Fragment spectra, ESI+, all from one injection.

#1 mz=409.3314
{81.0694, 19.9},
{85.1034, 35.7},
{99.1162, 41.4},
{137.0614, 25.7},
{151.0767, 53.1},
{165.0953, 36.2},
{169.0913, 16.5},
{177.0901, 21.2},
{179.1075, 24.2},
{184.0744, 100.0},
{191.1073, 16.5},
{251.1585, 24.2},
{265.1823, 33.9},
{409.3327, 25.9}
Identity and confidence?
Small ions: 137.0614 C8H9O2+. No formula scored well. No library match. Retention 11.2 min.

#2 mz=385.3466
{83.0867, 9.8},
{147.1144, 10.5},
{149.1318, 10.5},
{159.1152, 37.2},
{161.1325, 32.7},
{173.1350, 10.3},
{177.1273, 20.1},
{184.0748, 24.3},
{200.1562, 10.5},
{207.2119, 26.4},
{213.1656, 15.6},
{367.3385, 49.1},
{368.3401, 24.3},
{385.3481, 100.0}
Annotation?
Precursor loses H2O to 367.3385. Small ions: 83.0867 C6H11+. No formula scored well. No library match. Retention 11.3 min.

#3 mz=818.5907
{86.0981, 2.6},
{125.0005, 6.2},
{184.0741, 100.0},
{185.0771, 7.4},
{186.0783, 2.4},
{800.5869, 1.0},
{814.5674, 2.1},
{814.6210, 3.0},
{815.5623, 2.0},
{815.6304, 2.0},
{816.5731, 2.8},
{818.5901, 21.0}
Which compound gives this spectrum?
Likely the lipid PC 36:2;O2 (C44H84NO10P, [M+H]+). Retention 11.9 min.
Fragment ions: 125.0005 C2H6O4P+; 184.0741 C5H15NO4P+; 818.5901 C44H85NO10P+ precursor

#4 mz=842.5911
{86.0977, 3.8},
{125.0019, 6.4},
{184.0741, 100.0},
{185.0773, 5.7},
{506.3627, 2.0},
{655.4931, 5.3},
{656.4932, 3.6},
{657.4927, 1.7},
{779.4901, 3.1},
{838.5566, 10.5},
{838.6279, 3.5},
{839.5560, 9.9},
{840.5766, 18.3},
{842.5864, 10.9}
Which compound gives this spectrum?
Ion C46H85NO10P+, likely [M+H]+ of C46H84NO10P; structure open. Retention 12.1 min.
Fragment ions: 184.0741 C5H15NO4P+; 655.4931 C34H72O9P+ (loss of C12H13NO); 842.5864 C46H85NO10P+ precursor

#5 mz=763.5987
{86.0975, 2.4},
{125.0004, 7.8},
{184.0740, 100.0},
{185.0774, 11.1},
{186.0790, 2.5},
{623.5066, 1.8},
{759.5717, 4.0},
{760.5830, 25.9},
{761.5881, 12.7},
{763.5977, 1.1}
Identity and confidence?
No formula scored well. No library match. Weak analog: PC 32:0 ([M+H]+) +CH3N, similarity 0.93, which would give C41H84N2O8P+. Retention 12.7 min.

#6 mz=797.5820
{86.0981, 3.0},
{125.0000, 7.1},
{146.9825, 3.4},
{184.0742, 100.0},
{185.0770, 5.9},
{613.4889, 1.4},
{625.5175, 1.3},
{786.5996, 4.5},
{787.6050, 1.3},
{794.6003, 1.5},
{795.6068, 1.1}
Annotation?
Best ion formula, uncertain: C44H82N2O8P+. This ion alone may not settle the call. Retention 12.7 min.
Fragment ions: 184.0742 C5H15NO4P+

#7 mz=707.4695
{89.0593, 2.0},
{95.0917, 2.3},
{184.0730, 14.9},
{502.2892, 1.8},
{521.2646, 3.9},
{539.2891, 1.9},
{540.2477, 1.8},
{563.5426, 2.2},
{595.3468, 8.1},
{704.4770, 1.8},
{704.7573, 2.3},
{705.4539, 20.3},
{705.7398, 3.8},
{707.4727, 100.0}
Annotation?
No formula scored well. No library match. Retention 12.8 min.

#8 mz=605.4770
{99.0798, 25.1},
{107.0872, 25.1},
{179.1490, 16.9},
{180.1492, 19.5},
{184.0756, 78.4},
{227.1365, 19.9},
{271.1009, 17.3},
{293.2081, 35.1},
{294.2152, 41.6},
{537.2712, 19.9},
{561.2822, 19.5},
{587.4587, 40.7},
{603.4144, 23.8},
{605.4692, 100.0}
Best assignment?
No formula scored well. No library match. Retention 12.9 min.

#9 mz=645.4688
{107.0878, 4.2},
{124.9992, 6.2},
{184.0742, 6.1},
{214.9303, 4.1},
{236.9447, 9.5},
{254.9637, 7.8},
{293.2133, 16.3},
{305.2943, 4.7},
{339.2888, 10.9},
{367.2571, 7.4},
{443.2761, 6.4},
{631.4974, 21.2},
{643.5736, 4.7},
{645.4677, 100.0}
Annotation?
No formula scored well. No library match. Retention 12.9 min.

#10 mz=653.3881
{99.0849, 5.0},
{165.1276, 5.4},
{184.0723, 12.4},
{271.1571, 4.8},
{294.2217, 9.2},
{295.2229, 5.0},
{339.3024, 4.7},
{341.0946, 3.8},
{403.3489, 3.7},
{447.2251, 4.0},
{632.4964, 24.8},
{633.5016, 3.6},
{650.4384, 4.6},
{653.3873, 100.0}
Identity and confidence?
No formula scored well. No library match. Retention 12.9 min.

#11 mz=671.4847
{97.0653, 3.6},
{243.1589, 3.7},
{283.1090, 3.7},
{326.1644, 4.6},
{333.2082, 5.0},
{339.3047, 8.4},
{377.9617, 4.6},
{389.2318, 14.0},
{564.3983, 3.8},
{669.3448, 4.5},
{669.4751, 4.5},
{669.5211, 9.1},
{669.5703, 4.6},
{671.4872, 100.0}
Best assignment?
No formula scored well. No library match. Retention 12.9 min.

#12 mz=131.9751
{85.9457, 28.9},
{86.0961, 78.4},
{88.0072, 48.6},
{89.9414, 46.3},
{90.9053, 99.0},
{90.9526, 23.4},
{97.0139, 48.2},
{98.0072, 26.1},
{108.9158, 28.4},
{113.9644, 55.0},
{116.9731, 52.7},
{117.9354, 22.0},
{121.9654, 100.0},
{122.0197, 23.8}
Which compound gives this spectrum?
Likely inorganic or metal-containing ion. This scan alone may not settle the call. Retention 13.5 min.

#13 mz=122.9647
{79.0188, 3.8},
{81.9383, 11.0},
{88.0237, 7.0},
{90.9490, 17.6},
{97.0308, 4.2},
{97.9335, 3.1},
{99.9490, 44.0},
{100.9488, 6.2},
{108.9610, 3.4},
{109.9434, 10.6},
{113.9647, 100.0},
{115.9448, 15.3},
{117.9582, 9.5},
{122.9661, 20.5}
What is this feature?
Likely inorganic or metal-containing ion. Retention 13.5 min.

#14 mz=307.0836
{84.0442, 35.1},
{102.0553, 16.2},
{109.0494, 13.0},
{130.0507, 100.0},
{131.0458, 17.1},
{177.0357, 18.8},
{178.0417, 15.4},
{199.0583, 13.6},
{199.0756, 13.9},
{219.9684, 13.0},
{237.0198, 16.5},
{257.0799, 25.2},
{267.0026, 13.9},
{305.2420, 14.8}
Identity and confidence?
Precursor loses C5H7NO3 to 178.0417. Small ions: 102.0553 C4H8NO2+, 84.0442 C4H6NO+. Often a marker: 84.0442 (glutamate or glutamine fragment); isomers are possible. No formula scored well. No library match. Retention 14.1 min.

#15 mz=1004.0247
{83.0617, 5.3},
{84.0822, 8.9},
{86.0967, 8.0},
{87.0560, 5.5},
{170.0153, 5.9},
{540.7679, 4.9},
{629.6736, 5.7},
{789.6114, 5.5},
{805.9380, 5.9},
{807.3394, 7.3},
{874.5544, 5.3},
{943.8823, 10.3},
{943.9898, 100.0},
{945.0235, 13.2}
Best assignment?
Small ions: 87.0560 C3H7N2O+, 86.0967 C5H12N+, 84.0822 C5H10N+, 83.0617 C4H7N2+. No formula scored well. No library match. Retention 14.4 min.

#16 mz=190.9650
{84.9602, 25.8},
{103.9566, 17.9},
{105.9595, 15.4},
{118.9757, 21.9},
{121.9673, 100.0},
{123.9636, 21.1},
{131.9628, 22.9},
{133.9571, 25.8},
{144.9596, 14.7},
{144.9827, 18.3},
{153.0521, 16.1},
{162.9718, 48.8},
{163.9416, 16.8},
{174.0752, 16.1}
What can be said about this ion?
Likely inorganic or metal-containing ion. Retention 14.5 min.

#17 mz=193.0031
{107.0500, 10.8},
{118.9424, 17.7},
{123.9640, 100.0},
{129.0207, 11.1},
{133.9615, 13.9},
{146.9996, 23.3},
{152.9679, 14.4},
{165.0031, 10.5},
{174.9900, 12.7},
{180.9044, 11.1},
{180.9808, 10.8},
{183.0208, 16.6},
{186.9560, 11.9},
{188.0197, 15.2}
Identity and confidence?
Precursor loses CH2O2 to 146.9996. No formula scored well. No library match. Retention 14.9 min.

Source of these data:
Source: Mus musculus
Instrument: maXis 4G
Preparation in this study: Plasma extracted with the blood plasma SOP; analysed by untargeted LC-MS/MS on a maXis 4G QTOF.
Sample metadata: group: germ-free mouse
Data set: Nobel twin study blood plasma
MassIVE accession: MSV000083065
